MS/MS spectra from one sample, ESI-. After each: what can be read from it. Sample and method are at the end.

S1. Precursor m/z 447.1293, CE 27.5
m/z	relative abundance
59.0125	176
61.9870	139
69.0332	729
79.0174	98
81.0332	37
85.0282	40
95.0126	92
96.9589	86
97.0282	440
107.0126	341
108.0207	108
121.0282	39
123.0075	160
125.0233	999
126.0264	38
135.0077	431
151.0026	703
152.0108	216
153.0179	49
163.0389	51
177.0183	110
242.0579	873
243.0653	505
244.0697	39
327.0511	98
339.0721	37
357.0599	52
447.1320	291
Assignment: Best ion formula, uncertain: C22H23O10-. This spectrum alone may not be enough to confirm it.

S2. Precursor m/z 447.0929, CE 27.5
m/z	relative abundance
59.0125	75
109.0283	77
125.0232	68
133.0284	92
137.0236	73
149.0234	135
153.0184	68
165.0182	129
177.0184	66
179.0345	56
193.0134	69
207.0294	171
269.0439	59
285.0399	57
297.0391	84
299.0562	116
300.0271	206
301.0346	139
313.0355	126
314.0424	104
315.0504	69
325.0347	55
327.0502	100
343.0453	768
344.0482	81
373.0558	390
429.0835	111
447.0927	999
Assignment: Ion formula C21H19O11-; adduct and structure open.

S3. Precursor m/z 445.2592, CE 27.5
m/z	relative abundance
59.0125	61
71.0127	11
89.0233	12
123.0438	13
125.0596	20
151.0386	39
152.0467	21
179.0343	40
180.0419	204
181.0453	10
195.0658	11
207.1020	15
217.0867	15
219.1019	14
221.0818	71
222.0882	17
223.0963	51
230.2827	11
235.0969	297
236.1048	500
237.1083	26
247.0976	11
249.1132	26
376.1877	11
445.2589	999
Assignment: Likely formula C26H38O6 ([M-H]-, ion C26H37O6-).

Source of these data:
Study organism: Passiflora edulis
Mass spectrometer: Q Exactive
Title: Reference metabolome of Passiflora edulis, several tissues, redundant spectra removed
